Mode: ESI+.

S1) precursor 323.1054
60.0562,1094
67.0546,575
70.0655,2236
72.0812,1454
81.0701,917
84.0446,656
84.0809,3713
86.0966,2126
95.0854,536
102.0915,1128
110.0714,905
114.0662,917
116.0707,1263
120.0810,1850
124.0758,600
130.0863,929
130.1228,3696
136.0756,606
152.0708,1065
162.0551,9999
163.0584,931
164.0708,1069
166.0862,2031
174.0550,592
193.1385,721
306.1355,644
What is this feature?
Possibly a dimer of the ion at 162.0551. Formula candidates: C15H19N2O4S+, score 0.54. The first would be C15H18N2O4S as [M+H]+. Assuming C15H19N2O4S+: main product ions: 174.0550 C10H8NO2+, 166.0862 C9H12NO2+, 164.0708 C9H10NO2+, 162.0551 C9H8NO2+, 152.0708 C8H10NO2+, 136.0756 C8H10NO+, 130.0863 C6H12NO2+, 124.0758 C7H10NO+, 120.0810 C8H10N+, 116.0707 C5H10NO2+, 102.0915 C5H12NO+, 95.0854 C7H11+, 86.0966 C5H12N+, 84.0809 C5H10N+, 84.0446 C4H6NO+, 81.0701 C6H9+, 72.0812 C4H10N+, 70.0655 C4H8N+, 67.0546 C5H7+. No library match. Retention 2.0 min.

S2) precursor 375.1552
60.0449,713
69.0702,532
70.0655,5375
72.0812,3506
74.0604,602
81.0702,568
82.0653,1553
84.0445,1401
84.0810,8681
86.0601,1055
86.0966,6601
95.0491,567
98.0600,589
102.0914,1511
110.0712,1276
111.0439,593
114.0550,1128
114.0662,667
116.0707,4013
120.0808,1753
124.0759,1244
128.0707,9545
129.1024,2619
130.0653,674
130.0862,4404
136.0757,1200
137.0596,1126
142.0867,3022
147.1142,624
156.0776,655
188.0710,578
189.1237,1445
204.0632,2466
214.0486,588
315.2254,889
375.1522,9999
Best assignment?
Fragments with one fitting formula: 142.0867 C7H12NO2+, 130.0653 C9H8N+, 120.0808 C8H10N+, 116.0707 C5H10NO2+, 114.0550 C5H8NO2+, 86.0966 C5H12N+, 86.0601 C4H8NO+, 84.0810 C5H10N+, 84.0445 C4H6NO+, 82.0653 C5H8N+, 81.0702 C6H9+, 74.0604 C3H8NO+, 72.0812 C4H10N+, 70.0655 C4H8N+, 69.0702 C5H9+, 60.0449 C2H6NO+. Formula candidates: C19H23N2O6+, score 0.44. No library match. Retention 2.0 min.

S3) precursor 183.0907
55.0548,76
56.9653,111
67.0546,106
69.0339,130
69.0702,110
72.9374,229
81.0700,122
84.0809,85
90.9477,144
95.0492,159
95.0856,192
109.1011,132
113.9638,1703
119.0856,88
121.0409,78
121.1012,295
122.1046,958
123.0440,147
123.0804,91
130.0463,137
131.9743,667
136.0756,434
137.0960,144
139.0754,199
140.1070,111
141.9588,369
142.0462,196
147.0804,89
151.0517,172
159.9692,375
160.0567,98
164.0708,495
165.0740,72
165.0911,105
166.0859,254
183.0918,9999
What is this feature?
Fragments with one fitting formula: 119.0856 C9H11+, 109.1011 C8H13+, 81.0700 C6H9+, 67.0546 C5H7+. Formula: undetermined. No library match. Retention 2.2 min.

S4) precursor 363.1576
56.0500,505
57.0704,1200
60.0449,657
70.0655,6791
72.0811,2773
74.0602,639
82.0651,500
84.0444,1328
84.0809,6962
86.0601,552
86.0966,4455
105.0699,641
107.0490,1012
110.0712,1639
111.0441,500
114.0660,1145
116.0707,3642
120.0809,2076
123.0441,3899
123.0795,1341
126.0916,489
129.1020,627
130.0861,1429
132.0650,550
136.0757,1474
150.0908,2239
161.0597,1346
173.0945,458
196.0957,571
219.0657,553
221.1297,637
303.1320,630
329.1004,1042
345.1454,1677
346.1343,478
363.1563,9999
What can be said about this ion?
Fragments with one fitting formula: 132.0650 C5H10NO3+, 120.0809 C8H10N+, 116.0707 C5H10NO2+, 105.0699 C8H9+, 86.0966 C5H12N+, 86.0601 C4H8NO+, 84.0809 C5H10N+, 84.0444 C4H6NO+, 82.0651 C5H8N+, 74.0602 C3H8NO+, 72.0811 C4H10N+, 70.0655 C4H8N+, 60.0449 C2H6NO+, 57.0704 C4H9+, 56.0500 C3H6N+. Formula candidates: C18H24ClN4O2+, score 0.16. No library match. Retention 1.8 min.

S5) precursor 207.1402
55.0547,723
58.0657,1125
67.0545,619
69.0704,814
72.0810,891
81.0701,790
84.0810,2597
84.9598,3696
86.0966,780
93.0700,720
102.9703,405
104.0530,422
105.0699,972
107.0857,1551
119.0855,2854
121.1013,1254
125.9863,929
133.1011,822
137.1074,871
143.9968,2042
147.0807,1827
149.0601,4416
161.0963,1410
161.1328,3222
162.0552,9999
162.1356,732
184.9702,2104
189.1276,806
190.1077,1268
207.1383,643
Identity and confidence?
Fragments with one fitting formula: 161.1328 C12H17+, 69.0704 C5H9+, 67.0545 C5H7+, 55.0547 C4H7+. Formula: undetermined. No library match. Retention 1.8 min.

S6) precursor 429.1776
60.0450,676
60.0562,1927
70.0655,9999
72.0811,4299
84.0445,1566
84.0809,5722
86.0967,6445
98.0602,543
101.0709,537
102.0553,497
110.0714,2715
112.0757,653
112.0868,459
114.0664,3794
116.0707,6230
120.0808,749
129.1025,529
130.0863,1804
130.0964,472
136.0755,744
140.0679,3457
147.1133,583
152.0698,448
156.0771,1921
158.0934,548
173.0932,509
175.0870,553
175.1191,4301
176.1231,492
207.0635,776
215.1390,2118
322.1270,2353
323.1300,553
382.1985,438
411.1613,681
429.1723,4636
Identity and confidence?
Fragments with one fitting formula: 120.0808 C8H10N+, 116.0707 C5H10NO2+, 101.0709 C4H9N2O+, 86.0967 C5H12N+, 84.0809 C5H10N+, 84.0445 C4H6NO+, 72.0811 C4H10N+, 70.0655 C4H8N+, 60.0450 C2H6NO+. Formula candidates: C21H25N4O6+, score 0.13. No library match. Retention 1.7 min.

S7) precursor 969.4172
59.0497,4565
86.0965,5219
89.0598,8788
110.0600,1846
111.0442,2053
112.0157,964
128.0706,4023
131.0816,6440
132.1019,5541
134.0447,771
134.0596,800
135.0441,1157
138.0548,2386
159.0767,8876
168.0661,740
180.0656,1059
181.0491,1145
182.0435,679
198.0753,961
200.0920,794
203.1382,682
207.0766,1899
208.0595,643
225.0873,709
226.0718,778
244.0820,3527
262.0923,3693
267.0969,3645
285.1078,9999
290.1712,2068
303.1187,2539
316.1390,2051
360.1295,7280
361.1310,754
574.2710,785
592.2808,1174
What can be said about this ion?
Fragments with one fitting formula: 168.0661 C8H10NO3+, 89.0598 C4H9O2+, 86.0965 C5H12N+, 59.0497 C3H7O+. Formula: undetermined. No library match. Retention 1.8 min.

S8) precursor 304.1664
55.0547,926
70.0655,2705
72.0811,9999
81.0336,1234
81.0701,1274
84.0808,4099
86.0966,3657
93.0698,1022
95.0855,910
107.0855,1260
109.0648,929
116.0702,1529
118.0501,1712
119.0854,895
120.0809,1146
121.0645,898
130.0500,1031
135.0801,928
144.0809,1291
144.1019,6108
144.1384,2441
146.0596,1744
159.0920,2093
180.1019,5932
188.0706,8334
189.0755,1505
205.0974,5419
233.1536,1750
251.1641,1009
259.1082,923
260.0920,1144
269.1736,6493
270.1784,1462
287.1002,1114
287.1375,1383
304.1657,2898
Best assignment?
[M+H]+ of C16H21N3O3; probably Val-trp, CC(C)C(N)C(=O)NC(Cc1c[nH]c2ccccc12)C(=O)O or a near isomer. (p = 0.76). Retention 1.9 min.
Structure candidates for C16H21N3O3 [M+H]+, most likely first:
Val-trp, CC(C)C(N)C(=O)NC(Cc1c[nH]c2ccccc12)C(=O)O (0.76)
2-(2-aminopentanoylamino)-3-(1H-indol-3-yl)propanoic acid, CCCC(N)C(=O)NC(Cc1c[nH]c2ccccc12)C(=O)O (0.04)
none of these (0.20)
Peak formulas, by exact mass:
55.0547 C4H7+
70.0655 C4H8N+
72.0811 C4H10N+
81.0336 C5H5O+
81.0701 C6H9+
84.0808 C5H10N+
86.0966 C5H12N+
93.0698 C7H9+
95.0855 C7H11+
107.0855 C8H11+
109.0648 C7H9O+
116.0702 C5H10NO2+
118.0501 C4H8NO3+
119.0854 C9H11+
120.0809 C8H10N+
121.0645 C8H9O+
130.0500 C5H8NO3+
135.0801 C9H11O+
144.0809 C10H10N+
144.1019 C7H14NO2+
144.1384 C8H18NO+
146.0596 C9H8NO+
159.0920 C10H11N2+
180.1019 C10H14NO2+
188.0706 C11H10NO2+
205.0974 C11H13N2O2+ (loss of C5H9NO)
233.1536 C15H21O2+ (loss of CHN3O)
251.1641 C13H21N3O2+•
259.1082 C14H15N2O3+ (loss of C2H7N)
287.1375 C16H19N2O3+ (loss of NH3)
304.1657 precursor

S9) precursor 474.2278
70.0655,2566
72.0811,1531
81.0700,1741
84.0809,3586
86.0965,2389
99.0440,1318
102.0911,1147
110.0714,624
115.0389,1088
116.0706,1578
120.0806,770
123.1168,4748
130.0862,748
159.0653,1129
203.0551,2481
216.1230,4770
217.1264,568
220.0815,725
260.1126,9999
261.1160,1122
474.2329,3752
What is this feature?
Fragments with one fitting formula: 123.1168 C9H15+, 120.0806 C8H10N+, 116.0706 C5H10NO2+, 115.0389 C5H7O3+, 86.0965 C5H12N+, 84.0809 C5H10N+, 81.0700 C6H9+, 72.0811 C4H10N+, 70.0655 C4H8N+. Formula: undetermined. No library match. Retention 2.3 min.

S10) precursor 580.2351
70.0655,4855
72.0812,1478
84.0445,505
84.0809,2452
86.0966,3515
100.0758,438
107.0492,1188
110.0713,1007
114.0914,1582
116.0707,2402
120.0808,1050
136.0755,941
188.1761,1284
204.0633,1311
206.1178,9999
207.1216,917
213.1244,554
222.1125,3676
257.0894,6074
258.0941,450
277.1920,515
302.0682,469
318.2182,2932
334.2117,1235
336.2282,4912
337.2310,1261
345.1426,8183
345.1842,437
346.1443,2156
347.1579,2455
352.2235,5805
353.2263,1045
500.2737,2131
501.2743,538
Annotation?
Fragments with one fitting formula: 120.0808 C8H10N+, 116.0707 C5H10NO2+, 86.0966 C5H12N+, 84.0809 C5H10N+, 84.0445 C4H6NO+, 72.0812 C4H10N+, 70.0655 C4H8N+. Formula: undetermined. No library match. Retention 2.4 min.

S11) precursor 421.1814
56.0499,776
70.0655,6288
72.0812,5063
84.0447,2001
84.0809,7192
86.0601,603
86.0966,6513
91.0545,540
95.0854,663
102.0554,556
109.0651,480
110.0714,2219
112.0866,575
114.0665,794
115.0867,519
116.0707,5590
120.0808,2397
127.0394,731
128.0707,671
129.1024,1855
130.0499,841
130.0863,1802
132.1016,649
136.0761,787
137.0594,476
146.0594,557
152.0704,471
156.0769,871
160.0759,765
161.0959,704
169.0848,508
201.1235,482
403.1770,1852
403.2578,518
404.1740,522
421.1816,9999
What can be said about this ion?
Fragments with one fitting formula: 130.0499 C5H8NO3+, 120.0808 C8H10N+, 116.0707 C5H10NO2+, 115.0867 C5H11N2O+, 112.0866 C5H10N3+, 102.0554 C4H8NO2+, 95.0854 C7H11+, 91.0545 C7H7+, 86.0966 C5H12N+, 86.0601 C4H8NO+, 84.0809 C5H10N+, 84.0447 C4H6NO+, 72.0812 C4H10N+, 70.0655 C4H8N+, 56.0499 C3H6N+. Formula candidates: C17H29N2O10+, score 0.44. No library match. Retention 2.2 min.

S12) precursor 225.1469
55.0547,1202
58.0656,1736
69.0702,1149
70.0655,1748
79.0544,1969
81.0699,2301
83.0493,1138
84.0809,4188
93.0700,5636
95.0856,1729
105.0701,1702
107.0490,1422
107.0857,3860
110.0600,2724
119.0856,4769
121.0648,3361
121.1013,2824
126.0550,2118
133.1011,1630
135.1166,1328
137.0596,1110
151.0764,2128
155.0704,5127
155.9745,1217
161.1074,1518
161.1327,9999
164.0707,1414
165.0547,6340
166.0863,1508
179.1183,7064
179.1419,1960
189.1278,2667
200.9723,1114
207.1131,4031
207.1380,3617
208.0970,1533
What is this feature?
Precursor loses CH2O2 to 179.1419. Fragments with one fitting formula: 161.1327 C12H17+, 151.0764 C9H11O2+, 135.1166 C10H15+, 119.0856 C9H11+, 107.0857 C8H11+, 105.0701 C8H9+, 95.0856 C7H11+, 93.0700 C7H9+, 81.0699 C6H9+, 79.0544 C6H7+, 69.0702 C5H9+, 58.0656 C3H8N+, 55.0547 C4H7+. Formula: undetermined. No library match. Retention 1.7 min.

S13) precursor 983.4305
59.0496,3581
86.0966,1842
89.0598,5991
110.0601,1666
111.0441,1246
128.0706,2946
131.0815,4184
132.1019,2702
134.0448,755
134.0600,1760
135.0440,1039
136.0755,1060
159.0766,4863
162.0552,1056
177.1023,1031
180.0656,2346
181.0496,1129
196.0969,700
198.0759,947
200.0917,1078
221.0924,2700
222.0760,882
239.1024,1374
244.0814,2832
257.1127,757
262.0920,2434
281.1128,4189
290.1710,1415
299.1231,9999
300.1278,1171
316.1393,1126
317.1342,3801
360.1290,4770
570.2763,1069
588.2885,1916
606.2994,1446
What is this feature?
Fragments with one fitting formula: 131.0815 C5H11N2O2+, 89.0598 C4H9O2+, 86.0966 C5H12N+, 59.0496 C3H7O+. Formula: undetermined. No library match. Retention 1.9 min.

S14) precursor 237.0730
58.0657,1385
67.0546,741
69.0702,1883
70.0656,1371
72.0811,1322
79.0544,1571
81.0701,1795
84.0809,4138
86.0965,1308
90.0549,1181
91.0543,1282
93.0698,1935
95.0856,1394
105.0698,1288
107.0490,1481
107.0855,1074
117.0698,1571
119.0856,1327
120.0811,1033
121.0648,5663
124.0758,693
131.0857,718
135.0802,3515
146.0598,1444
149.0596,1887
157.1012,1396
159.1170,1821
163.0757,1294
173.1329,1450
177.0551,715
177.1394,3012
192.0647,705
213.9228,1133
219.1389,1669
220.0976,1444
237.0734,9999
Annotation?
Fragments with one fitting formula: 107.0855 C8H11+, 105.0698 C8H9+, 95.0856 C7H11+, 93.0698 C7H9+, 91.0543 C7H7+, 90.0549 C3H8NO2+, 86.0965 C5H12N+, 84.0809 C5H10N+, 81.0701 C6H9+, 79.0544 C6H7+, 69.0702 C5H9+, 67.0546 C5H7+. Formula: undetermined. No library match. Retention 2.0 min.

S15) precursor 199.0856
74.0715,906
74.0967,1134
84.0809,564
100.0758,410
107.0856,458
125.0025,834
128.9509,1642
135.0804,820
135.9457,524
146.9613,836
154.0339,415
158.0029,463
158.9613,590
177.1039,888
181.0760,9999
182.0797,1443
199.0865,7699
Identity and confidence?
Likely formula C12H10N2O ([M+H]+, ion C12H11N2O+). (p = 0.79). Retention 2.0 min.
Peak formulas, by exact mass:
181.0760 C12H9N2+ (loss of H2O)
199.0865 precursor

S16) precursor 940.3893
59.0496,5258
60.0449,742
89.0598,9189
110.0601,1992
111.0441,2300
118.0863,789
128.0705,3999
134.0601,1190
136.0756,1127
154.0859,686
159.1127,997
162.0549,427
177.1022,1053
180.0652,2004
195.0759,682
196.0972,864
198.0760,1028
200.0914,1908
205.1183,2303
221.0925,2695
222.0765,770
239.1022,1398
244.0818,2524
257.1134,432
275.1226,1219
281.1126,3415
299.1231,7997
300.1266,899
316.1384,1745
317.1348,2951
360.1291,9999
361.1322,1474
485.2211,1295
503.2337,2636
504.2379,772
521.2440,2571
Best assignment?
Fragments with one fitting formula: 118.0863 C5H12NO2+, 89.0598 C4H9O2+, 60.0449 C2H6NO+, 59.0496 C3H7O+. Formula: undetermined. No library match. Retention 1.8 min.

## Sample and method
Sample origin: Mus musculus
Mass spectrometer: Q Exactive
Study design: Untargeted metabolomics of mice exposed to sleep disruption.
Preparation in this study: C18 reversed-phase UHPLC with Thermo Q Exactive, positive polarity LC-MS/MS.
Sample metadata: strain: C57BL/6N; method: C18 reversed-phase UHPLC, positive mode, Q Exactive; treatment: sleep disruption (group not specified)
Title: ONR MouseStudy
